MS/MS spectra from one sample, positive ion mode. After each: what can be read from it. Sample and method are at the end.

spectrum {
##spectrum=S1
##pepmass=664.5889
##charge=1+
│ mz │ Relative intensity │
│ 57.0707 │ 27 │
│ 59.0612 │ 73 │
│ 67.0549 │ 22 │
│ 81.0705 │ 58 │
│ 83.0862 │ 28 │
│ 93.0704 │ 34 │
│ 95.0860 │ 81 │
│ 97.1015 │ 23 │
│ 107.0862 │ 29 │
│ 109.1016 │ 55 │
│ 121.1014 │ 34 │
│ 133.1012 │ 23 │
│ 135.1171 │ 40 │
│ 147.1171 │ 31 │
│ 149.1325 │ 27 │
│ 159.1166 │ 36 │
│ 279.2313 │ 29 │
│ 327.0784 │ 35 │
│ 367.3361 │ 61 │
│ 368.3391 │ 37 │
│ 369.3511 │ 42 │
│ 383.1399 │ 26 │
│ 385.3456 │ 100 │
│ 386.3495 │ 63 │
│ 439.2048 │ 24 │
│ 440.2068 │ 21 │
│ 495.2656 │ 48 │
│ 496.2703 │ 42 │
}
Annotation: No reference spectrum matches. No formula scored well. By mass alone: 149.1325 C11H17+, 147.1171 C11H15+, 135.1171 C10H15+, 133.1012 C10H13+, 121.1014 C9H13+, 109.1016 C8H13+, 107.0862 C8H11+, 97.1015 C7H13+, 95.0860 C7H11+, 93.0704 C7H9+, 83.0862 C6H11+, 81.0705 C6H9+, 67.0549 C5H7+, 59.0612 C2H7N2+, 57.0707 C4H9+. tR 10.6 min.

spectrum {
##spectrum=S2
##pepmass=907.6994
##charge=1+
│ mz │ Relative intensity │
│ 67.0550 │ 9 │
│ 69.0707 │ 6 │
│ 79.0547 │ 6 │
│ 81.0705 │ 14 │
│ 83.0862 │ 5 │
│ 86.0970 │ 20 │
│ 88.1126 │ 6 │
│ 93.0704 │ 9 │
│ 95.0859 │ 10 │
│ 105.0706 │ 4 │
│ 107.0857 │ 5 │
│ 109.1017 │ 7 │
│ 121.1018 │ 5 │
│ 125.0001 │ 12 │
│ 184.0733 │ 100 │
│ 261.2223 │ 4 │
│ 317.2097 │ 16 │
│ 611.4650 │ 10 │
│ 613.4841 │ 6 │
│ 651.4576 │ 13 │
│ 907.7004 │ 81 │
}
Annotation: Ion formula probably C53H97NO8P+. tR 10.7 min.

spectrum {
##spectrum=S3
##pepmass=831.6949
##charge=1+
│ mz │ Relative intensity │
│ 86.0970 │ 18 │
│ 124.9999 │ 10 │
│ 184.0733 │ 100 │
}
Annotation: Ion formula probably C47H96N2O7P+. This ion alone may not settle the call. tR 10.7 min.
Peak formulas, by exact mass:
m/z 124.9999 C2H6O4P+
m/z 86.0970 C5H12N+

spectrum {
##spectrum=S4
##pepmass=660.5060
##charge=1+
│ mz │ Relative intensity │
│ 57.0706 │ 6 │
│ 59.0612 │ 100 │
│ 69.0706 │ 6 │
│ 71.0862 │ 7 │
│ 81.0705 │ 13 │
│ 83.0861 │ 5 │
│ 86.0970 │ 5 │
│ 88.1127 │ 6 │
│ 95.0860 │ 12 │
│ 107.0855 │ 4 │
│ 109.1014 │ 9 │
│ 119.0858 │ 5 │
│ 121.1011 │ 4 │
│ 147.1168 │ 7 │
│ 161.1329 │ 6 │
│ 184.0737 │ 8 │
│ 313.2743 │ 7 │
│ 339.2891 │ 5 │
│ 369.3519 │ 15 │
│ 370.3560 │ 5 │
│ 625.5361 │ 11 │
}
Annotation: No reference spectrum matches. No formula scored well. By mass alone: 161.1329 C12H17+, 147.1168 C11H15+, 119.0858 C9H11+, 109.1014 C8H13+, 95.0860 C7H11+, 88.1127 C5H14N+, 83.0861 C6H11+, 81.0705 C6H9+, 71.0862 C5H11+, 69.0706 C5H9+, 59.0612 C2H7N2+, 57.0706 C4H9+. tR 10.4 min.

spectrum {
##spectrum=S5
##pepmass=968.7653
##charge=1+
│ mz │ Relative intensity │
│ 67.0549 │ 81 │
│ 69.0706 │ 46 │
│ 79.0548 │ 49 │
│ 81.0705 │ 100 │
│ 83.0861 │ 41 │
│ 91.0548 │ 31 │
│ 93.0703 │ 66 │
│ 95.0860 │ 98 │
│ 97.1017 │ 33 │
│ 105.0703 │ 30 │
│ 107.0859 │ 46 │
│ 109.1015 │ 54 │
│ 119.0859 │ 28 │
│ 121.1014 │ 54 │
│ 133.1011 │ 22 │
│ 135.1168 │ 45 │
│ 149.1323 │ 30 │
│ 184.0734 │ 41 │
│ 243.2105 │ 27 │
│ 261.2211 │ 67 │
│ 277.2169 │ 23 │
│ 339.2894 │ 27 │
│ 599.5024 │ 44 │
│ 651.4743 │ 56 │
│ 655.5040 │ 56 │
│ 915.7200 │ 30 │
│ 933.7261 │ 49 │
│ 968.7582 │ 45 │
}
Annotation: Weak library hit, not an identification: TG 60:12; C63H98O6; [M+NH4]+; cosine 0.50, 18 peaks. No formula scored well. By mass alone: 135.1168 C10H15+, 133.1011 C10H13+, 121.1014 C9H13+, 119.0859 C9H11+, 109.1015 C8H13+, 107.0859 C8H11+, 105.0703 C8H9+, 97.1017 C7H13+, 95.0860 C7H11+, 93.0703 C7H9+, 91.0548 C7H7+, 83.0861 C6H11+, 81.0705 C6H9+, 79.0548 C6H7+, 69.0706 C5H9+, 67.0549 C5H7+. Often a marker: 91.0548 (benzyl or tropylium); isomers are possible. tR 11.0 min.

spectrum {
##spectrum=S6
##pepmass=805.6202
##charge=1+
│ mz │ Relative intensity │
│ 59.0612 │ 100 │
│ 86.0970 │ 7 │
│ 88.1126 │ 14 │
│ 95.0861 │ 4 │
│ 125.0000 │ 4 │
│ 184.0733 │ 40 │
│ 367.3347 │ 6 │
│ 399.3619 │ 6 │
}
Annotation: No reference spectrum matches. No formula scored well. By mass alone: 88.1126 C5H14N+, 86.0970 C5H12N+, 59.0612 C2H7N2+. tR 10.9 min.

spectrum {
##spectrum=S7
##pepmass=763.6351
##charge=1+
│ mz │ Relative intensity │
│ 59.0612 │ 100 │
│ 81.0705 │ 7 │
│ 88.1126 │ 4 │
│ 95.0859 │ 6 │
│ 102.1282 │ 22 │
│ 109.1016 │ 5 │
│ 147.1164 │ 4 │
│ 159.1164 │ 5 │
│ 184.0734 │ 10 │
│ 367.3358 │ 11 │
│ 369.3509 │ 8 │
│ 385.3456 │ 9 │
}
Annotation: Ion formula probably C49H83N2O4+. This ion alone may not settle the call. tR 10.7 min.
Peak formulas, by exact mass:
m/z 367.3358 C27H43+
m/z 159.1164 C12H15+
m/z 147.1164 C11H15+
m/z 109.1016 C8H13+
m/z 102.1282 C6H16N+
m/z 95.0859 C7H11+
m/z 88.1126 C5H14N+
m/z 81.0705 C6H9+
m/z 59.0612 C2H7N2+

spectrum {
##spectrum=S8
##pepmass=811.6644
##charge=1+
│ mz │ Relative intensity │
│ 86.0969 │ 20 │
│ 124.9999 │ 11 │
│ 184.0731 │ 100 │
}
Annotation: Likely the lipid SM 42:3;O2 (C47H91N2O6P, [M+H]+). tR 10.4 min.
Peak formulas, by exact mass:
m/z 124.9999 C2H6O4P+
m/z 86.0969 C5H12N+

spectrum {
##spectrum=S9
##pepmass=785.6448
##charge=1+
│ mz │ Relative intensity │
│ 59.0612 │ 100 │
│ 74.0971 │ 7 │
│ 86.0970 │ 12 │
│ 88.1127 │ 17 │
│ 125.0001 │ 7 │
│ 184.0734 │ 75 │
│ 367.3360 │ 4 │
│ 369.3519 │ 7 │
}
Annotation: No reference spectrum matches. No formula scored well. By mass alone: 88.1127 C5H14N+, 86.0970 C5H12N+, 74.0971 C4H12N+, 59.0612 C2H7N2+. tR 10.8 min.

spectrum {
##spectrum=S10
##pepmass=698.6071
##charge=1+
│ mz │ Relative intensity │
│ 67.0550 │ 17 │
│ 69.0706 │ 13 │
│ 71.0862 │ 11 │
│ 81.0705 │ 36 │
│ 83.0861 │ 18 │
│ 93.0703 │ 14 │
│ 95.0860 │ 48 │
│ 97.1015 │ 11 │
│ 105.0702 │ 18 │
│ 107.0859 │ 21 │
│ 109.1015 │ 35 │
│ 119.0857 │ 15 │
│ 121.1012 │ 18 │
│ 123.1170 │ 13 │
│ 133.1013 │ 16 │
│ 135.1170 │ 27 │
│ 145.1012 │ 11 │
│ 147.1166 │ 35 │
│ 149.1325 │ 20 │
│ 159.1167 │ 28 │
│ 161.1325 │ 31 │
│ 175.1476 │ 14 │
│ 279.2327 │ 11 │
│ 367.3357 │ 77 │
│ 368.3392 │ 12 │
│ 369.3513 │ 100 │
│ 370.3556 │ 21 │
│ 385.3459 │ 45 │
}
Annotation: Likely the lipid CE 18:2;O2 (C45H76O4, [M+NH4]+). tR 11.1 min.
Peak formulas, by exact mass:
m/z 385.3459 C27H45O+
m/z 369.3513 C27H45+
m/z 367.3357 C27H43+
m/z 279.2327 C18H31O2+
m/z 175.1476 C13H19+
m/z 161.1325 C12H17+
m/z 159.1167 C12H15+
m/z 149.1325 C11H17+
m/z 147.1166 C11H15+
m/z 145.1012 C11H13+
m/z 135.1170 C10H15+
m/z 133.1013 C10H13+
m/z 123.1170 C9H15+
m/z 121.1012 C9H13+
m/z 119.0857 C9H11+
m/z 109.1015 C8H13+
m/z 107.0859 C8H11+
m/z 105.0702 C8H9+
m/z 97.1015 C7H13+
m/z 95.0860 C7H11+
m/z 93.0703 C7H9+
m/z 83.0861 C6H11+
m/z 81.0705 C6H9+
m/z 71.0862 C5H11+
m/z 69.0706 C5H9+
m/z 67.0550 C5H7+

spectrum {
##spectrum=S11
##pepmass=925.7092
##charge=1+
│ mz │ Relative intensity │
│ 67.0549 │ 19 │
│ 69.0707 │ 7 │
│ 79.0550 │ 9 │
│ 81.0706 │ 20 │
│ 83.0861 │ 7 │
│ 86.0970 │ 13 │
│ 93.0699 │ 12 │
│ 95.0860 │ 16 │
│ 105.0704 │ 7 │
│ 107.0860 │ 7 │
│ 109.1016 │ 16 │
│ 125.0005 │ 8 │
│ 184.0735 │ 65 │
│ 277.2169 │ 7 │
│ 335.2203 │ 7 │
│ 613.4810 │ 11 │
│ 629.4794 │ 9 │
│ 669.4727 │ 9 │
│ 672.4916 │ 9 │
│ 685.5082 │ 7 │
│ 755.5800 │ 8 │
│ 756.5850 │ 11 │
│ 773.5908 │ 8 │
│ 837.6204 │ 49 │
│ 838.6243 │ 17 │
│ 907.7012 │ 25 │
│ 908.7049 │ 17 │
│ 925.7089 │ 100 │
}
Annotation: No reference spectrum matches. No formula scored well. Losses from the precursor: H2O to 907.7012. By mass alone: 109.1016 C8H13+, 107.0860 C8H11+, 105.0704 C8H9+, 95.0860 C7H11+, 93.0699 C7H9+, 86.0970 C5H12N+, 83.0861 C6H11+, 81.0706 C6H9+, 79.0550 C6H7+, 69.0707 C5H9+, 67.0549 C5H7+. tR 10.5 min.

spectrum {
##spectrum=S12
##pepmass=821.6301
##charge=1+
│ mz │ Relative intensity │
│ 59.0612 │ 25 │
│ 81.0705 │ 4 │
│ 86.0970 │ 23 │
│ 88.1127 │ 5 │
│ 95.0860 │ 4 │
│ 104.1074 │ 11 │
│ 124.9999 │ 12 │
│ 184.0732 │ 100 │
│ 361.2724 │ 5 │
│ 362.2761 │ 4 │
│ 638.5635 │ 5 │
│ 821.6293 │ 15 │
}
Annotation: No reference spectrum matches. No formula scored well. By mass alone: 104.1074 C5H14NO+, 88.1127 C5H14N+, 86.0970 C5H12N+, 59.0612 C2H7N2+. tR 10.0 min.

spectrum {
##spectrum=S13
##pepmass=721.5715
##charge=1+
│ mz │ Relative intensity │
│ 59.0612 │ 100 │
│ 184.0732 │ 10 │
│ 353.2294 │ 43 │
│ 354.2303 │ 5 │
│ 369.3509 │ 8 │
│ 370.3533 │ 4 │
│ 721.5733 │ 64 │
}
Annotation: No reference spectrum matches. Tentative formulas, best first: C42H77N2O7+ (score 0.30, explains 96%). By mass alone: 59.0612 C2H7N2+. tR 10.5 min.

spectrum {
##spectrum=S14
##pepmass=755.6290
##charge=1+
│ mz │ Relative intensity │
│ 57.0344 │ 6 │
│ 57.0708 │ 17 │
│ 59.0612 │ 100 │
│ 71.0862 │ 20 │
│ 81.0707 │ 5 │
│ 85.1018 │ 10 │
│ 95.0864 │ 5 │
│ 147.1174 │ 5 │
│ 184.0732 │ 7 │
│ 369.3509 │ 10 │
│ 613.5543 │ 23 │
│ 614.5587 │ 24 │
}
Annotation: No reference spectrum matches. No formula scored well. By mass alone: 85.1018 C6H13+, 81.0707 C6H9+, 71.0862 C5H11+, 59.0612 C2H7N2+, 57.0708 C4H9+, 57.0344 C3H5O+. tR 10.3 min.

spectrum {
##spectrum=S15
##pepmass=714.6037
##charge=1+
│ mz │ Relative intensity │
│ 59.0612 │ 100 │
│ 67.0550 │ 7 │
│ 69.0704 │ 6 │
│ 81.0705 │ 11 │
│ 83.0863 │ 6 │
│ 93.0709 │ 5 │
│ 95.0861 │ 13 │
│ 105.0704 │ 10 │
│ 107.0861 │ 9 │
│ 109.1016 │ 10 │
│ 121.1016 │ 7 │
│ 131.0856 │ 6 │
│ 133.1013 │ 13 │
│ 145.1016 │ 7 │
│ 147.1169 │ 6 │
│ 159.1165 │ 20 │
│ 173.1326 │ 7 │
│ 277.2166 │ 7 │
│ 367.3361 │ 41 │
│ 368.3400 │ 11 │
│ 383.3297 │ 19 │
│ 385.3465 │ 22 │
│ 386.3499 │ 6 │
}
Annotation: Ion formula probably C45H80NO5+. This scan alone may not settle the call. tR 10.1 min.
Peak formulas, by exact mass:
m/z 385.3465 C27H45O+
m/z 383.3297 C27H43O+
m/z 367.3361 C27H43+
m/z 277.2166 C18H29O2+
m/z 173.1326 C13H17+
m/z 159.1165 C12H15+
m/z 147.1169 C11H15+
m/z 145.1016 C11H13+
m/z 133.1013 C10H13+
m/z 131.0856 C10H11+
m/z 121.1016 C9H13+
m/z 109.1016 C8H13+
m/z 107.0861 C8H11+
m/z 105.0704 C8H9+
m/z 95.0861 C7H11+
m/z 93.0709 C7H9+
m/z 83.0863 C6H11+
m/z 81.0705 C6H9+
m/z 69.0704 C5H9+
m/z 67.0550 C5H7+

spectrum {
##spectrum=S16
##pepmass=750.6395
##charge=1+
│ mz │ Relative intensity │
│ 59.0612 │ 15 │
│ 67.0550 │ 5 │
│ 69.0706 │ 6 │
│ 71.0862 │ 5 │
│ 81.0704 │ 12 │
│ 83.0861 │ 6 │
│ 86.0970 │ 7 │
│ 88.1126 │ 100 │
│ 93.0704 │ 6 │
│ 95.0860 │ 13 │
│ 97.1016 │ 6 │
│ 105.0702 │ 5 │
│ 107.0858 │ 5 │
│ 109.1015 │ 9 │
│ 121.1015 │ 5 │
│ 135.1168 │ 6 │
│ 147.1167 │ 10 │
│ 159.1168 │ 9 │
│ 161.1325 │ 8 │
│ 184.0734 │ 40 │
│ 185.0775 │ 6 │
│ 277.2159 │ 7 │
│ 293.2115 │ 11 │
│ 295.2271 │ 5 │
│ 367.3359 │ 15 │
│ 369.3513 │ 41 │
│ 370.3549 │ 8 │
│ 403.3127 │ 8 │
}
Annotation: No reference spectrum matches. No formula scored well. By mass alone: 161.1325 C12H17+, 159.1168 C12H15+, 147.1167 C11H15+, 135.1168 C10H15+, 109.1015 C8H13+, 105.0702 C8H9+, 97.1016 C7H13+, 95.0860 C7H11+, 93.0704 C7H9+, 88.1126 C5H14N+, 86.0970 C5H12N+, 83.0861 C6H11+, 81.0704 C6H9+, 71.0862 C5H11+, 69.0706 C5H9+, 67.0550 C5H7+, 59.0612 C2H7N2+. tR 10.7 min.

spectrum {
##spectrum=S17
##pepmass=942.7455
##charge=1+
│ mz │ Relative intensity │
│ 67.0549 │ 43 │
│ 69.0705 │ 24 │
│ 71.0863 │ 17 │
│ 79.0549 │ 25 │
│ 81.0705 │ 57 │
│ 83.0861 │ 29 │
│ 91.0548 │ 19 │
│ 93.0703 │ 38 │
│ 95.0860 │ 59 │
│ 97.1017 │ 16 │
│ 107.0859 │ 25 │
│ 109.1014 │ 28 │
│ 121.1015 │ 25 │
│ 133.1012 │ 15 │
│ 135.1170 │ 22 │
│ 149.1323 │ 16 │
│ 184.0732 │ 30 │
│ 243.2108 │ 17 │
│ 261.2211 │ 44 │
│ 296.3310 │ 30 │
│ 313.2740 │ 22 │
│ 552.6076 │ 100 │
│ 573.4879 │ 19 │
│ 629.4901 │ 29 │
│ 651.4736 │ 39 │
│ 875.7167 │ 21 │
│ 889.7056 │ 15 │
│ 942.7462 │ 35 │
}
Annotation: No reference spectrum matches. No formula scored well. By mass alone: 149.1323 C11H17+, 135.1170 C10H15+, 133.1012 C10H13+, 121.1015 C9H13+, 109.1014 C8H13+, 107.0859 C8H11+, 97.1017 C7H13+, 95.0860 C7H11+, 93.0703 C7H9+, 91.0548 C7H7+, 83.0861 C6H11+, 81.0705 C6H9+, 79.0549 C6H7+, 71.0863 C5H11+, 69.0705 C5H9+, 67.0549 C5H7+. Often a marker: 91.0548 (benzyl or tropylium); isomers are possible. tR 11.0 min.

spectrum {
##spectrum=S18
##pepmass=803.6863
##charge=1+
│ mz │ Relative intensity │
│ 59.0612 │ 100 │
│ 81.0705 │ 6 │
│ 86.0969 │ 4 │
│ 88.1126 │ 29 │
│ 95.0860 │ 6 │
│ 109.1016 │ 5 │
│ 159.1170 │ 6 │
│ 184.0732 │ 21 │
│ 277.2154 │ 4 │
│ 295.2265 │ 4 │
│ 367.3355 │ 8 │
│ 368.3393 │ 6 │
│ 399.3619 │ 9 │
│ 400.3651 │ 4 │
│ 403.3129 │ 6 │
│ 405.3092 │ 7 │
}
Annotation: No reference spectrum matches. No formula scored well. By mass alone: 159.1170 C12H15+, 109.1016 C8H13+, 95.0860 C7H11+, 88.1126 C5H14N+, 81.0705 C6H9+, 59.0612 C2H7N2+. tR 11.0 min.

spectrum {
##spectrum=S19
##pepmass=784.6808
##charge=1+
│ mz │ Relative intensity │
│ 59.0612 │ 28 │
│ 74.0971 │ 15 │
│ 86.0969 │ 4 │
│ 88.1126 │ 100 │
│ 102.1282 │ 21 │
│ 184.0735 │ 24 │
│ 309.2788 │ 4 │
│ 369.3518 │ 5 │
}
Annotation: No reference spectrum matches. No formula scored well. By mass alone: 102.1282 C6H16N+, 88.1126 C5H14N+, 74.0971 C4H12N+, 59.0612 C2H7N2+. tR 10.8 min.

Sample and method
Species: Homo sapiens
Extract: chloroform/methanol (2:1)
Material: plasma
Study: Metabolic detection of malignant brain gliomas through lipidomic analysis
